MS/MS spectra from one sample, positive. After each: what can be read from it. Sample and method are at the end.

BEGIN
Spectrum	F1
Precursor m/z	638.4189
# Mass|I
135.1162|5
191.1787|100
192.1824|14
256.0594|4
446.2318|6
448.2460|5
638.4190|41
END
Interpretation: Best ion formula, uncertain: C42H56NO4+. Likely class: Prenol lipids. Estimated probability 0.79. Retention time: 24.7 min.
Peaks: 638.4190: C42H56NO4+ (precursor); 448.2460: C28H34NO4+; 446.2318: C28H32NO4+; 135.1162: C10H15+

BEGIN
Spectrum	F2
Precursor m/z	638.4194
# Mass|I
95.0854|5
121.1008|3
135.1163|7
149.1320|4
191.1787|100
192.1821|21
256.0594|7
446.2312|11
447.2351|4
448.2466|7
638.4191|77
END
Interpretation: Likely formula C42H55NO4 ([M+H]+, ion C42H56NO4+). Likely class: Prenol lipids. Estimated probability 0.77. Retention time: 19.0 min.
Peaks: 638.4191: C42H56NO4+ (precursor); 448.2466: C28H34NO4+; 446.2312: C28H32NO4+; 256.0594: C14H10NO4+; 135.1163: C10H15+; 95.0854: C7H11+

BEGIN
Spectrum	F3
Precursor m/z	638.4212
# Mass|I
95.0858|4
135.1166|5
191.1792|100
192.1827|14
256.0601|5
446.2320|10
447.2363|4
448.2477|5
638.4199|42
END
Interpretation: Likely formula C42H55NO4 ([M+H]+, ion C42H56NO4+). Likely class: Prenol lipids. Estimated probability 0.77. Retention time: 21.4 min.
Peaks: 638.4199: C42H56NO4+ (precursor); 448.2477: C28H34NO4+; 446.2320: C28H32NO4+; 256.0601: C14H10NO4+; 135.1166: C10H15+

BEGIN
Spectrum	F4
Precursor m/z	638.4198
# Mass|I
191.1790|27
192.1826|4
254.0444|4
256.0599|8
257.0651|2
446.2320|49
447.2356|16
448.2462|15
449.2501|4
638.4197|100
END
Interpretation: Likely formula C42H55NO4 ([M+H]+, ion C42H56NO4+). Estimated probability 0.74. Retention time: 20.4 min.
Peaks: 638.4197: C42H56NO4+ (precursor); 448.2462: C28H34NO4+; 446.2320: C28H32NO4+; 256.0599: C14H10NO4+; 254.0444: C14H8NO4+

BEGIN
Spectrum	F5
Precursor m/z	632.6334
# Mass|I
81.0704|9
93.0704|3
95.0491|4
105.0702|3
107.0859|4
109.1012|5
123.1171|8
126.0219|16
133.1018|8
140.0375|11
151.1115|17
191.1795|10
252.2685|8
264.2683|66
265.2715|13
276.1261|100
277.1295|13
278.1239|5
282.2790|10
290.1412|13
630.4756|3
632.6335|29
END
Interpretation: Best ion formula, uncertain: C42H82NO2+. Much of the strong signal is not assigned to this ion. Retention time: 21.6 min.

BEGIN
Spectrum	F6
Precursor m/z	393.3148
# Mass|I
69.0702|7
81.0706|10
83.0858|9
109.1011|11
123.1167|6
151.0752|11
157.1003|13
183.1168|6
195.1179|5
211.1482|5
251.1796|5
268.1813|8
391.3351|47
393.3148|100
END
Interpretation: Small ions: 123.1167 C9H15+, 109.1011 C8H13+, 83.0858 C6H11+, 81.0706 C6H9+, 69.0702 C5H9+. Retention time: 18.2 min.

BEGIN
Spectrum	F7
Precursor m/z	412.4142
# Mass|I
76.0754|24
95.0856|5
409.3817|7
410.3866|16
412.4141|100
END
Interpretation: Best ion formula, uncertain: C26H54NO2+. Likely class: Fatty Acyls. Estimated probability 0.83. Retention time: 18.3 min.
Peaks: 412.4141: C26H54NO2+ (precursor); 95.0856: C7H11+; 76.0754: C3H10NO+
Structure candidates for C26H53NO2 [M+H]+, most likely first: 37% N-(3-hydroxypropyl)tricosanamide, CCCCCCCCCCCCCCCCCCCCCCC(=O)NCCCO; 13% N-(2-hydroxypropyl)tricosanamide, CCCCCCCCCCCCCCCCCCCCCCC(=O)NCC(C)O; 50% not listed

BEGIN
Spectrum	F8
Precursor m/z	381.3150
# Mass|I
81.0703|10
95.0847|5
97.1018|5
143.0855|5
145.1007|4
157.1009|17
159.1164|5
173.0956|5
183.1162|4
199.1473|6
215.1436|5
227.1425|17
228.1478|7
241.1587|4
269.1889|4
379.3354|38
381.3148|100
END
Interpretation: Small ions: 159.1164 C12H15+, 157.1009 C12H13+, 145.1007 C11H13+, 143.0855 C11H11+, 97.1018 C7H13+, 81.0703 C6H9+. Retention time: 18.2 min.

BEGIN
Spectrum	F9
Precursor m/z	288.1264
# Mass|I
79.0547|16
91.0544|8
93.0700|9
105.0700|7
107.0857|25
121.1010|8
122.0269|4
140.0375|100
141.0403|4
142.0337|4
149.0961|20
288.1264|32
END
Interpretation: Best ion formula, uncertain: C13H22NO4S+. Estimated probability 0.57. Retention time: 21.7 min.
Peaks: 288.1264: C13H22NO4S+ (precursor); 149.0961: C10H13O+; 140.0375: C3H10NO3S+; 122.0269: C3H8NO2S+; 121.1010: C9H13+; 107.0857: C8H11+; 105.0700: C8H9+; 93.0700: C7H9+; 91.0544: C7H7+; 79.0547: C6H7+

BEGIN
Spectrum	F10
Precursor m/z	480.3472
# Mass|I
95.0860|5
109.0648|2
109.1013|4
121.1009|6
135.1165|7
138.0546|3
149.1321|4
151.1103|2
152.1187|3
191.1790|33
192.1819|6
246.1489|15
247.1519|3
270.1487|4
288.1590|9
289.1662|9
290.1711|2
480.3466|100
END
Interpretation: Best ion formula, uncertain: C31H46NO3+. Estimated probability 0.67. Retention time: 18.3 min.
Peaks: 480.3466: C31H46NO3+ (precursor); 289.1662: C17H23NO3+•; 288.1590: C17H22NO3+; 270.1487: C17H20NO2+; 246.1489: C15H20NO2+; 149.1321: C11H17+; 138.0546: C7H8NO2+; 135.1165: C10H15+; 121.1009: C9H13+; 109.1013: C8H13+; 109.0648: C7H9O+; 95.0860: C7H11+

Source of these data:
Source: Smenospongia (sponge)
Extract: dichloromethane-methanol (1:1)
Material: frozen sponge tissue
Setting: Florida Keys
Method: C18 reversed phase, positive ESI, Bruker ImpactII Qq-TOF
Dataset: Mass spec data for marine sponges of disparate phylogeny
